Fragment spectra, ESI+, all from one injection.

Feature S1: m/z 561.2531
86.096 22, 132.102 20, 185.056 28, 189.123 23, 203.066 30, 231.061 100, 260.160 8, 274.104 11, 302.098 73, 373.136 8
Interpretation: C22H37N6O11+; most likely C22H36N6O11 as [M+H]+. No structure assigned. Eluted at 116 s.
Annotated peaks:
  m/z 373.136 C14H21N4O8+
  m/z 302.098 C11H16N3O7+
  m/z 274.104 C10H16N3O6+
  m/z 260.160 C11H22N3O4+
  m/z 231.061 C8H11N2O6+
  m/z 203.066 C7H11N2O5+
  m/z 189.123 C8H17N2O3+
  m/z 185.056 C7H9N2O4+
  m/z 132.102 C6H14NO2+
  m/z 86.096 C5H12N+

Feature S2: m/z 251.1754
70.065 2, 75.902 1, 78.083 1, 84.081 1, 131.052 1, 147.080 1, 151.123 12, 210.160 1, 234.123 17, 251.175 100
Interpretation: Fragments with one fitting formula: 151.123 C9H15N2+, 84.081 C5H10N+, 70.065 C4H8N+. Eluted at 121 s.

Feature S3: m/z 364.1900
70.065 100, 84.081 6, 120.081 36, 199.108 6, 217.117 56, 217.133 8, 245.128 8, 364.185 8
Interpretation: Candidate ion formulas, none certain: C15H30N3O5S+, score 0.84. Top candidate: [M+H]+ of C15H29N3O5S. Under C15H30N3O5S+: fragments: 245.128 C14H17N2O2+, 217.133 C13H17N2O+, 217.117 C9H17N2O4+, 199.108 C9H15N2O3+, 120.081 C8H10N+, 84.081 C5H10N+, 70.065 C4H8N+. Eluted at 124 s.

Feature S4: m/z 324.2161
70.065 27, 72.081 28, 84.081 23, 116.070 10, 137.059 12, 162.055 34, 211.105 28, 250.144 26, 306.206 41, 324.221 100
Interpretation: Neutral losses: H2O to 306.206. Fragments with one fitting formula: 116.070 C5H10NO2+, 84.081 C5H10N+, 72.081 C4H10N+, 70.065 C4H8N+. Often a marker: 84.081 (lysine or pipecolate immonium), 70.065 (proline immonium); isomers are possible. Eluted at 125 s.

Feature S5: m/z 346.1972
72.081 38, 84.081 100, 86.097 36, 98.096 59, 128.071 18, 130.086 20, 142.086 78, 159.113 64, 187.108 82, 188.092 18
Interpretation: Best ion formula, uncertain: C15H28N3O6+. Eluted at 129 s.
Annotated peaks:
  m/z 188.092 C8H14NO4+
  m/z 187.108 C8H15N2O3+
  m/z 159.113 C7H15N2O2+
  m/z 142.086 C7H12NO2+
  m/z 130.086 C6H12NO2+
  m/z 128.071 C6H10NO2+
  m/z 98.096 C6H12N+
  m/z 86.097 C5H12N+
  m/z 84.081 C5H10N+
  m/z 72.081 C4H10N+

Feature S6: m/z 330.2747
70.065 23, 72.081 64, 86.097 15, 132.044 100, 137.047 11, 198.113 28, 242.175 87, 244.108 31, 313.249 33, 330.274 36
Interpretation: C17H36N3O3+; most likely C17H35N3O3 as [M+H]+. No structure assigned. Eluted at 129 s.
Annotated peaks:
  m/z 330.274 C17H36N3O3+ (precursor)
  m/z 313.249 C17H33N2O3+
  m/z 242.175 C13H24NO3+
  m/z 137.047 C7H7NO2+•
  m/z 132.044 C8H6NO+
  m/z 86.097 C5H12N+
  m/z 72.081 C4H10N+
  m/z 70.065 C4H8N+
Possible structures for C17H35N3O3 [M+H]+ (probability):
  NCCCCNCCCNC(=O)CCCCCCCCC(=O)O (in silico) (0.08)
  CC(C)(C)C(CCC(=O)O)CC(=O)NCCCNCCCCN (in silico) (0.03)
  something else (0.89)

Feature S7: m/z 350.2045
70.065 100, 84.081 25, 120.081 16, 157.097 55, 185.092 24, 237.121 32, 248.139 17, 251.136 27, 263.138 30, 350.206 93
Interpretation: C16H29N3NaO4+; most likely C16H29N3O4 as [M+Na]+. No structure assigned. A better scan would help confirm this. Eluted at 135 s.
Annotated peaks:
  m/z 350.206 C16H29N3NaO4+ (precursor)
  m/z 263.138 C14H19N2O3+
  m/z 251.136 C11H20N2NaO3+
  m/z 248.139 C13H18N3O2+
  m/z 237.121 C10H18N2NaO3+
  m/z 185.092 C8H13N2O3+
  m/z 157.097 C7H13N2O2+
  m/z 120.081 C8H10N+
  m/z 84.081 C5H10N+
  m/z 70.065 C4H8N+
Possible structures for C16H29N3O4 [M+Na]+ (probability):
  Ile-Pro-Val, CCC(C)C(N)C(=O)N1CCCC1C(=O)NC(C(=O)O)C(C)C (0.06)
  Diprotin B, CC(C)CC(NC(=O)C1CCCN1C(=O)C(N)C(C)C)C(=O)O (0.03)
  CCC(C)C(NC(=O)C1CCCN1C(=O)C(N)C(C)C)C(=O)O (0.03)
  something else (0.88)

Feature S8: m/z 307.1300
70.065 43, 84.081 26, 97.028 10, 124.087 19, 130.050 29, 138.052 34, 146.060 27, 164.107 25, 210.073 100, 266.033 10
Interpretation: Fragments with one fitting formula: 164.107 C10H14NO+, 130.050 C5H8NO3+, 124.087 C6H10N3+, 97.028 C5H5O2+, 84.081 C5H10N+, 70.065 C4H8N+. Often a marker: 84.081 (lysine or pipecolate immonium), 70.065 (proline immonium); isomers are possible. Eluted at 143 s.

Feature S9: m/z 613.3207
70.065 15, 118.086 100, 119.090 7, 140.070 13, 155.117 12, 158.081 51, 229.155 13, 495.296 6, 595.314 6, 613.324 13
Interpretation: Fragments with one fitting formula: 158.081 C7H12NO3+, 140.070 C7H10NO2+, 118.086 C5H12NO2+, 70.065 C4H8N+. Eluted at 152 s.

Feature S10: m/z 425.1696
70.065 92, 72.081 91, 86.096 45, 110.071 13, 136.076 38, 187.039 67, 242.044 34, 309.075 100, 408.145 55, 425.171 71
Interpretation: C23H25N2O6+; most likely C23H24N2O6 as [M+H]+. No structure assigned. A better scan would help confirm this. Eluted at 153 s.
Annotated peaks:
  m/z 425.171 C23H25N2O6+ (precursor)
  m/z 408.145 C23H22NO6+
  m/z 309.075 C18H13O5+
  m/z 242.044 C13H8NO4+
  m/z 187.039 C11H7O3+
  m/z 136.076 C8H10NO+
  m/z 86.096 C5H12N+
  m/z 72.081 C4H10N+
  m/z 70.065 C4H8N+

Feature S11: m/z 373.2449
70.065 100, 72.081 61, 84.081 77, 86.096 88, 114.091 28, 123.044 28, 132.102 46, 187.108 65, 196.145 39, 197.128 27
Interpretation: Best ion formula, uncertain: C17H33N4O5+. A better scan would help confirm this. Eluted at 158 s.
Annotated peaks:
  m/z 197.128 C10H17N2O2+
  m/z 196.145 C10H18N3O+
  m/z 187.108 C8H15N2O3+
  m/z 132.102 C6H14NO2+
  m/z 123.044 C7H7O2+
  m/z 114.091 C6H12NO+
  m/z 86.096 C5H12N+
  m/z 84.081 C5H10N+
  m/z 72.081 C4H10N+
  m/z 70.065 C4H8N+

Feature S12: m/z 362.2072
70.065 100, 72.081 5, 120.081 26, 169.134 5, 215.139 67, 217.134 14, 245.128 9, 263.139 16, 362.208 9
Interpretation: C19H28N3O4+; most likely C19H27N3O4 as [M+H]+. No structure assigned. Eluted at 164 s.
Annotated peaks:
  m/z 362.208 C19H28N3O4+ (precursor)
  m/z 263.139 C14H19N2O3+
  m/z 245.128 C14H17N2O2+
  m/z 217.134 C13H17N2O+
  m/z 215.139 C10H19N2O3+
  m/z 169.134 C9H17N2O+
  m/z 120.081 C8H10N+
  m/z 72.081 C4H10N+
  m/z 70.065 C4H8N+
Possible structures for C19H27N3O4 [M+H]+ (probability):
  Pro-Phe-Val, CC(C)C(NC(=O)C(Cc1ccccc1)NC(=O)C1CCCN1)C(=O)O (0.09)
  Phe-Pro-Val, CC(C)C(NC(=O)C1CCCN1C(=O)C(N)Cc1ccccc1)C(=O)O (0.03)
  something else (0.88)

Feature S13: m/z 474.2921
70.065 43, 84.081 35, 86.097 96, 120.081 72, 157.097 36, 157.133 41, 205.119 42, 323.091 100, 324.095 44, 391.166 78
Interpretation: Best ion formula, uncertain: C21H40N5O7+. A better scan would help confirm this. Eluted at 166 s.
Annotated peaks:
  m/z 205.119 C8H17N2O4+
  m/z 157.133 C8H17N2O+
  m/z 157.097 C7H13N2O2+
  m/z 120.081 C8H10N+
  m/z 86.097 C5H12N+
  m/z 84.081 C5H10N+
  m/z 70.065 C4H8N+

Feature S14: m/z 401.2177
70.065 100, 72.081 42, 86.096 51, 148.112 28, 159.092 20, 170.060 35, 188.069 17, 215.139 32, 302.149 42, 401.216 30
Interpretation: Best ion formula, uncertain: C21H29N4O4+. Eluted at 177 s.
Annotated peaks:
  m/z 401.216 C21H29N4O4+ (precursor)
  m/z 302.149 C16H20N3O3+
  m/z 215.139 C10H19N2O3+
  m/z 188.069 C9H8N4O+•
  m/z 170.060 C11H8NO+
  m/z 159.092 C10H11N2+
  m/z 148.112 C10H14N+
  m/z 86.096 C5H12N+
  m/z 72.081 C4H10N+
  m/z 70.065 C4H8N+
Possible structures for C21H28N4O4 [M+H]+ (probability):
  CC(C)C(N)C(=O)N1CCCC1C(=O)NC(Cc1c[nH]c2ccccc12)C(=O)O (0.19)
  CC(C)C(NC(=O)C1CCCN1C(=O)C(N)Cc1c[nH]c2ccccc12)C(=O)O (0.12)
  CCCC(N)C(=O)N1CCCC1C(=O)NC(Cc1c[nH]c2ccccc12)C(=O)O (in silico) (0.04)
  something else (0.65)

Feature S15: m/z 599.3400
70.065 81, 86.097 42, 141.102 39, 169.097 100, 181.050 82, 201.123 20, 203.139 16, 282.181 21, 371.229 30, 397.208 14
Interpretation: C27H47N6O9+; most likely C27H46N6O9 as [M+H]+. No structure assigned. A better scan would help confirm this. Eluted at 179 s.
Annotated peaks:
  m/z 397.208 C18H29N4O6+
  m/z 371.229 C17H31N4O5+
  m/z 282.181 C14H24N3O3+
  m/z 203.139 C9H19N2O3+
  m/z 201.123 C9H17N2O3+
  m/z 181.050 C9H9O4+
  m/z 169.097 C8H13N2O2+
  m/z 141.102 C7H13N2O+
  m/z 86.097 C5H12N+
  m/z 70.065 C4H8N+

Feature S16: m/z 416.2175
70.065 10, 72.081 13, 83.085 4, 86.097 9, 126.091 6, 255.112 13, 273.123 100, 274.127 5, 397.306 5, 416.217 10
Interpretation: Candidate ion formulas, none certain: C22H30N3O5+, score 0.63. Top candidate: [M+H]+ of C22H29N3O5. Under C22H30N3O5+: fragments: 273.123 C15H17N2O3+, 255.112 C15H15N2O2+, 126.091 C7H12NO+, 86.097 C5H12N+, 83.085 C6H11+, 72.081 C4H10N+, 70.065 C4H8N+. Eluted at 180 s.

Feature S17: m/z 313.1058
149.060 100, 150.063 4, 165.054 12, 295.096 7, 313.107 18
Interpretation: C18H17O5+; most likely C18H16O5 as [M+H]+. No structure assigned. Eluted at 180 s.
Annotated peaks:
  m/z 313.107 C18H17O5+ (precursor)
  m/z 295.096 C18H15O4+
  m/z 165.054 C9H9O3+
  m/z 149.060 C9H9O2+

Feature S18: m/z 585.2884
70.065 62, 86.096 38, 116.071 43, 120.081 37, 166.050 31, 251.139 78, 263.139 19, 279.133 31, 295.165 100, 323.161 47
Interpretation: Fragments with one fitting formula: 120.081 C8H10N+, 116.071 C5H10NO2+, 86.096 C5H12N+, 70.065 C4H8N+. Often a marker: 120.081 (phenylalanine immonium), 86.096 (leucine or isoleucine immonium), 70.065 (proline immonium); isomers are possible. Eluted at 181 s.

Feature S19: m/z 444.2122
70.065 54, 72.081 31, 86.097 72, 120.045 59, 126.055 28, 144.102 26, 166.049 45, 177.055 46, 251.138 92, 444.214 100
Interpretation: C23H30N3O6+; most likely C23H29N3O6 as [M+H]+. No structure assigned. Eluted at 189 s.
Annotated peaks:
  m/z 444.214 C23H30N3O6+ (precursor)
  m/z 251.138 C13H19N2O3+
  m/z 177.055 C10H9O3+
  m/z 166.049 C8H8NO3+
  m/z 144.102 C7H14NO2+
  m/z 126.055 C6H8NO2+
  m/z 120.045 C7H6NO+
  m/z 86.097 C5H12N+
  m/z 72.081 C4H10N+
  m/z 70.065 C4H8N+

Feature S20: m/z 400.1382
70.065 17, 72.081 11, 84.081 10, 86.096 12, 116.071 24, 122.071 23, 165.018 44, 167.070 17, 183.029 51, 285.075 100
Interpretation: C21H22NO7+; most likely C21H21NO7 as [M+H]+. No structure assigned. Likely class: Flavonoids. Eluted at 191 s.
Annotated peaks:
  m/z 285.075 C16H13O5+
  m/z 183.029 C8H7O5+
  m/z 167.070 C9H11O3+
  m/z 165.018 C8H5O4+
  m/z 116.071 C5H10NO2+
  m/z 86.096 C5H12N+
  m/z 84.081 C5H10N+
  m/z 72.081 C4H10N+
  m/z 70.065 C4H8N+
Possible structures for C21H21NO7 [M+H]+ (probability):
  O=C1CC(c2ccc(O)cc2)Oc2cc(O)c(CN3CCCC3C(=O)O)c(O)c21 (in silico) (0.15)
  something else (0.85)

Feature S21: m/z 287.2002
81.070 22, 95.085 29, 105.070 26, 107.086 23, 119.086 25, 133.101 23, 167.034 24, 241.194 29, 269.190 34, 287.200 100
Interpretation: Neutral losses: H2O to 269.190, CH2O2 to 241.194. Fragments with one fitting formula: 133.101 C10H13+, 119.086 C9H11+, 107.086 C8H11+, 105.070 C8H9+, 95.085 C7H11+, 81.070 C6H9+. Eluted at 193 s.

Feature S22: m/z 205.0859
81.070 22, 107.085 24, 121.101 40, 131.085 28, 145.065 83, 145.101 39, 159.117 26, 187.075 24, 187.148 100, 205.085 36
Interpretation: The ion is C12H13O3+. Eluted at 197 s.
Annotated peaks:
  m/z 205.085 C12H13O3+ (precursor)
  m/z 187.075 C12H11O2+
  m/z 145.065 C10H9O+
  m/z 131.085 C10H11+
  m/z 121.101 C9H13+
  m/z 107.085 C8H11+
  m/z 81.070 C6H9+

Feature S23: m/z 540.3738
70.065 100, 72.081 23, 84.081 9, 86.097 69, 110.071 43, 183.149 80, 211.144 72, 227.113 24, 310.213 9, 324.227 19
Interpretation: Fragments with one fitting formula: 110.071 C5H8N3+, 86.097 C5H12N+, 84.081 C5H10N+, 72.081 C4H10N+, 70.065 C4H8N+. Often a marker: 110.071 (histidine immonium), 86.097 (leucine or isoleucine immonium), 70.065 (proline immonium); isomers are possible. Eluted at 204 s.

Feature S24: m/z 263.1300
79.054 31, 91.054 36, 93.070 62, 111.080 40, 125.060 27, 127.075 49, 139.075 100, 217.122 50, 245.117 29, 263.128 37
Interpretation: Fragments with one fitting formula: 127.075 C7H11O2+, 111.080 C7H11O+, 93.070 C7H9+, 91.054 C7H7+, 79.054 C6H7+. Often a marker: 91.054 (benzyl or tropylium); isomers are possible. Eluted at 206 s.

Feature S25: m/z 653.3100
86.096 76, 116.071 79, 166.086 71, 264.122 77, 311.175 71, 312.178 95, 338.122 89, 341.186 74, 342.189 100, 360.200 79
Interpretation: Fragments with one fitting formula: 116.071 C5H10NO2+, 86.096 C5H12N+. Often a marker: 86.096 (leucine or isoleucine immonium); isomers are possible. Eluted at 209 s.

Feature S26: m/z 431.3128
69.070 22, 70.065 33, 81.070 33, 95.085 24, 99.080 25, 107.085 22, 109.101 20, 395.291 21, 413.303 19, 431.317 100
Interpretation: Neutral losses: H2O to 413.303, 2 H2O to 395.291. Fragments with one fitting formula: 109.101 C8H13+, 107.085 C8H11+, 99.080 C6H11O+, 95.085 C7H11+, 81.070 C6H9+, 70.065 C4H8N+, 69.070 C5H9+. Often a marker: 70.065 (proline immonium); isomers are possible. Candidate ion formulas, none certain: C22H43N2O6+, score 0.08. Eluted at 223 s.

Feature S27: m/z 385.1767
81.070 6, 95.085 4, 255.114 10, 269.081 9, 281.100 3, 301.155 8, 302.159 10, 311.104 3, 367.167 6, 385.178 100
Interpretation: Neutral losses: H2O to 367.167. Fragments with one fitting formula: 95.085 C7H11+, 81.070 C6H9+. Candidate ion formulas, none certain: C16H30N2NaO5S+, score 0.30. Eluted at 225 s.

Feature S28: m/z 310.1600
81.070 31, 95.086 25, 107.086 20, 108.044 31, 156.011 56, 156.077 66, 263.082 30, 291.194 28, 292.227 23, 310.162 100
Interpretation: Fragments with one fitting formula: 156.077 C6H10N3O2+, 108.044 C6H6NO+, 107.086 C8H11+, 95.086 C7H11+, 81.070 C6H9+. Eluted at 227 s.

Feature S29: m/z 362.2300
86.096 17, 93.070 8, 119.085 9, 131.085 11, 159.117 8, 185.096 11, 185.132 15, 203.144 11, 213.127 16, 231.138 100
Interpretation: C21H32NO4+; most likely C21H31NO4 as [M+H]+. No structure assigned. Eluted at 235 s.
Annotated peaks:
  m/z 231.138 C15H19O2+
  m/z 213.127 C15H17O+
  m/z 203.144 C14H19O+
  m/z 185.132 C14H17+
  m/z 185.096 C13H13O+
  m/z 159.117 C12H15+
  m/z 131.085 C10H11+
  m/z 119.085 C9H11+
  m/z 93.070 C7H9+
  m/z 86.096 C5H12N+

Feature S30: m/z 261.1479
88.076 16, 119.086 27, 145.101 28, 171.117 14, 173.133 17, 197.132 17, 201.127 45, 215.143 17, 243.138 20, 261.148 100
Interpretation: Neutral losses: H2O to 243.138, CH2O2 to 215.143, C2H4O2 to 201.127, CH2O2 + H2O to 197.132. Fragments with one fitting formula: 173.133 C13H17+, 171.117 C13H15+, 145.101 C11H13+, 119.086 C9H11+, 88.076 C4H10NO+. Eluted at 237 s.

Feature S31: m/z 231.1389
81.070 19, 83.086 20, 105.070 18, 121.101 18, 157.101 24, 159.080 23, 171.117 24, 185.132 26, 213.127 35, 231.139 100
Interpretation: Neutral losses: C2H4O2 to 171.117. Fragments with one fitting formula: 171.117 C13H15+, 157.101 C12H13+, 121.101 C9H13+, 105.070 C8H9+, 83.086 C6H11+, 81.070 C6H9+. Eluted at 240 s.

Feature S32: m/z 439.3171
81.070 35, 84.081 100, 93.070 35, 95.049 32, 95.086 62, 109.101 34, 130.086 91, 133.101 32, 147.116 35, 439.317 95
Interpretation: Fragments with one fitting formula: 147.116 C11H15+, 133.101 C10H13+, 130.086 C6H12NO2+, 109.101 C8H13+, 95.086 C7H11+, 95.049 C6H7O+, 93.070 C7H9+, 84.081 C5H10N+, 81.070 C6H9+. Often a marker: 84.081 (lysine or pipecolate immonium); isomers are possible. Candidate ion formulas, none certain: C24H43N2O5+, score 0.42. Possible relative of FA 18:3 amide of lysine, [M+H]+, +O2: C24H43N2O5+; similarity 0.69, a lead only. Eluted at 241 s.

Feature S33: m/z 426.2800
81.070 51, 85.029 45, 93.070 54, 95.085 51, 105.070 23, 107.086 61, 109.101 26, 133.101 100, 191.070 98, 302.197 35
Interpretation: Fragments with one fitting formula: 133.101 C10H13+, 109.101 C8H13+, 107.086 C8H11+, 105.070 C8H9+, 95.085 C7H11+, 93.070 C7H9+, 85.029 C4H5O2+, 81.070 C6H9+. Eluted at 241 s.

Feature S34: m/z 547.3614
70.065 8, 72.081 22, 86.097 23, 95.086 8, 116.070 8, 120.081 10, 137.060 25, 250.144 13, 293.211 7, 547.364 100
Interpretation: Fragments with one fitting formula: 120.081 C8H10N+, 95.086 C7H11+, 86.097 C5H12N+, 72.081 C4H10N+, 70.065 C4H8N+. Often a marker: 120.081 (phenylalanine immonium), 86.097 (leucine or isoleucine immonium), 70.065 (proline immonium); isomers are possible. Eluted at 244 s.

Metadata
Source: Homo sapiens
Mass spectrometer: Q Exactive
Preparation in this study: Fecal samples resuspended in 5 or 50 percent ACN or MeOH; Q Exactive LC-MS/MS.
Material: feces
Extract: 5% acetonitrile
Project: Fecal characterization test dataset
Tags: feces
Accession: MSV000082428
